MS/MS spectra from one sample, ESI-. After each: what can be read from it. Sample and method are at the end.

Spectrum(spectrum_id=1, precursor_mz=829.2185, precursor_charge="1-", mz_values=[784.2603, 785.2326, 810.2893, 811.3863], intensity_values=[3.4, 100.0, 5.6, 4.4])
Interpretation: Tentative composition C39H41O20-. Retention time: 56.1 min. CE 35.
Assigned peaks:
785.2326 = C38H41O18-

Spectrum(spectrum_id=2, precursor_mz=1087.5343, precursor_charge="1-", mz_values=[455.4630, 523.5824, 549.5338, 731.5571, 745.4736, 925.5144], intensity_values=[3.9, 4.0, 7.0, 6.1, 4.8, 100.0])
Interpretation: Tentative composition C53H83O23-. Another ion of the same compound would help confirm this. Retention time: 56.1 min. CE 35.
Assigned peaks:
745.4736 = C39H69O13-
925.5144 = C48H77O17-

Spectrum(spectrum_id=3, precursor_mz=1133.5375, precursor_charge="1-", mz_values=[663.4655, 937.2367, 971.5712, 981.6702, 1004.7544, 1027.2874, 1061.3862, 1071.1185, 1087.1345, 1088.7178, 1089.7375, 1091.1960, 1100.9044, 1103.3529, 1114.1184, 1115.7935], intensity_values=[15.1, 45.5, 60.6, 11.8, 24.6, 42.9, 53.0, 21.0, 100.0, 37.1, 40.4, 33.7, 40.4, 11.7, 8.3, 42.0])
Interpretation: Tentative composition C54H85O25-. Some main peaks are unassigned, so the spectrum may be mixed. Retention time: 56.1 min. CE 35.

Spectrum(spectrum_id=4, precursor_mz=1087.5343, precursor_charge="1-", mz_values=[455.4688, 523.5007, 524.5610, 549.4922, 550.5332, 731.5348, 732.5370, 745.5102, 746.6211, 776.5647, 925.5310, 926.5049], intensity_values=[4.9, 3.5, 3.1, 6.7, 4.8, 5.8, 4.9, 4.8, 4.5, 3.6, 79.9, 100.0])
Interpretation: Tentative composition C53H83O23-. Another ion of the same compound would help confirm this. Retention time: 56.1 min. CE 35.
Assigned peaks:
731.5348 = C40H75O11-
745.5102 = C40H73O12-
926.5049 = C51H74O15-•

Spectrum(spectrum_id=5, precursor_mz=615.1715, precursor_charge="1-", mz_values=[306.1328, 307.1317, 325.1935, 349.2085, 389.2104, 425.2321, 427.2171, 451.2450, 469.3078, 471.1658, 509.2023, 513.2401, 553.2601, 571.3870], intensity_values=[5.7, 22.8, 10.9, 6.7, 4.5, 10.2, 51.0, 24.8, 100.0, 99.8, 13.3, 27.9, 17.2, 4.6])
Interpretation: Ion formula C30H31O14-; adduct and structure open. This scan alone may not settle the call. Some main peaks are unassigned, so the spectrum may be mixed. Retention time: 56.1 min. CE 35.

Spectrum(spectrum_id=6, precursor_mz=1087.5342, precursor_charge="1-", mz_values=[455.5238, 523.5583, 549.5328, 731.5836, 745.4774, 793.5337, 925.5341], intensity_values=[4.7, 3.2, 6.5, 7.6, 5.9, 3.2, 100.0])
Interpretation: Tentative composition C53H83O23-. Another ion of the same compound would help confirm this. Retention time: 56.1 min. CE 35.
Assigned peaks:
731.5836 = C45H79O7-
745.4774 = C39H69O13-

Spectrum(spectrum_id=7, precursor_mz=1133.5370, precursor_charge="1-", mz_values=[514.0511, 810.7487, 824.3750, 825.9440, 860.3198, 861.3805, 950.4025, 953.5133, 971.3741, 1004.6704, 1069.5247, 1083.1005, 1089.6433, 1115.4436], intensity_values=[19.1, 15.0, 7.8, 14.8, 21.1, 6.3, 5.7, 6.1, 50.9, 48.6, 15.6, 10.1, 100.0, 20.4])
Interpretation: Tentative composition C54H85O25-. This scan alone may not settle the call. Some main peaks are unassigned, so the spectrum may be mixed. Retention time: 56.1 min. CE 35.

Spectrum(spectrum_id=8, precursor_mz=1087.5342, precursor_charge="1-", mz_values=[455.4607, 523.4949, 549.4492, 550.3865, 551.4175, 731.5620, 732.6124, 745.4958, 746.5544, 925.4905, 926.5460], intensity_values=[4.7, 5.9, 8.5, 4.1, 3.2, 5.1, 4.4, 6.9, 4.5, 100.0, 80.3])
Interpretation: Tentative composition C53H83O23-. Retention time: 56.1 min. CE 35.

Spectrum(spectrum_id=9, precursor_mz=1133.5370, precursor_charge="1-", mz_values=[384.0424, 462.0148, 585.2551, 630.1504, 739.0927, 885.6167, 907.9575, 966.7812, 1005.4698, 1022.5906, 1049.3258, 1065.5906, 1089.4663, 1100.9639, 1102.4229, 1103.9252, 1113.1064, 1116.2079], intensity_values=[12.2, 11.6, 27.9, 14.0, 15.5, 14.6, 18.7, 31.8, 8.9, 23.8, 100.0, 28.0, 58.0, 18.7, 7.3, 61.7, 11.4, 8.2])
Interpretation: Tentative composition C54H85O25-. This scan alone may not settle the call. Some main peaks are unassigned, so the spectrum may be mixed. Retention time: 56.1 min. CE 35.

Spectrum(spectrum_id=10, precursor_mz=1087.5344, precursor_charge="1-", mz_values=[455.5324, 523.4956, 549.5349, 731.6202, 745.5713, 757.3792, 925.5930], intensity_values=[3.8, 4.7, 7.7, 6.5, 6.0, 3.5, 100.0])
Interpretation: Tentative composition C53H83O23-. Another ion of the same compound would help confirm this. Some main peaks are unassigned, so the spectrum may be mixed. Retention time: 56.2 min. CE 35.

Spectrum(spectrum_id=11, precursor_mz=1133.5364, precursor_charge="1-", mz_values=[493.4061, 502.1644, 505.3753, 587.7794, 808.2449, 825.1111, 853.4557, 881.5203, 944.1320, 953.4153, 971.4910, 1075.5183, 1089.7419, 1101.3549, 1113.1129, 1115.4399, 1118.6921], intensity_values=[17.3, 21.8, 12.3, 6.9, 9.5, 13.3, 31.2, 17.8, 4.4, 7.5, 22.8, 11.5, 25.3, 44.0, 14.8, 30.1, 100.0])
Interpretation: Tentative composition C54H85O25-. This scan alone may not settle the call. Some main peaks are unassigned, so the spectrum may be mixed. Retention time: 56.2 min. CE 35.

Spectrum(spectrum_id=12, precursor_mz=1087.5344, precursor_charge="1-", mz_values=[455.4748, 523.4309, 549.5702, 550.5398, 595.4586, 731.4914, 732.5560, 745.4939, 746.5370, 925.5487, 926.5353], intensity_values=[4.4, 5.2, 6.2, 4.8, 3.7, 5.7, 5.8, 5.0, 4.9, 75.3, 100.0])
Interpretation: Tentative composition C53H83O23-. Another ion of the same compound would help confirm this. Retention time: 56.2 min. CE 35.

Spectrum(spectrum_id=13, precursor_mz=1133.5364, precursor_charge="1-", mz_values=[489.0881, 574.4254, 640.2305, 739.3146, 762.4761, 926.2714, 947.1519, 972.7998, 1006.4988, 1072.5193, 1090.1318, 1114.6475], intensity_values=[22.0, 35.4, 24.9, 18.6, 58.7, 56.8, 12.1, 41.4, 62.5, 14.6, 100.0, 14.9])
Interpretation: Tentative composition C54H85O25-. This scan alone may not settle the call. Some main peaks are unassigned, so the spectrum may be mixed. Retention time: 56.2 min. CE 35.

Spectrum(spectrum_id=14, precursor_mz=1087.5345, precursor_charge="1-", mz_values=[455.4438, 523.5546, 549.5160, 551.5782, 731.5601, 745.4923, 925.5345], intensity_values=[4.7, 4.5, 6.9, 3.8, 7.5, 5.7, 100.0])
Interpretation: Tentative composition C53H83O23-. Another ion of the same compound would help confirm this. Retention time: 56.2 min. CE 35.
Assigned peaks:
731.5601 = C48H75O5-

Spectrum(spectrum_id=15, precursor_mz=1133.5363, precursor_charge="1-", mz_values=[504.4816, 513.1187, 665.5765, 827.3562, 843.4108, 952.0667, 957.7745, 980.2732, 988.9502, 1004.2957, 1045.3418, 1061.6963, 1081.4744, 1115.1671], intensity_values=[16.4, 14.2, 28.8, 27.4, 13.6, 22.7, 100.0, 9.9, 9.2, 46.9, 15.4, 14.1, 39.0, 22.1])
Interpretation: Tentative composition C54H85O25-. This scan alone may not settle the call. Some main peaks are unassigned, so the spectrum may be mixed. Retention time: 56.2 min. CE 35.

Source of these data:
Listed for the study as a whole: Petroselinum crispum, blank sample
MS platform: LTQ-FT (Thermo Fisher Scientific)
This injection: organism: Petroselinum crispum; treatment: cultivation shelf grown; tissue: root; cultivar: Paramount
Project: LC-MS analysis of parsley
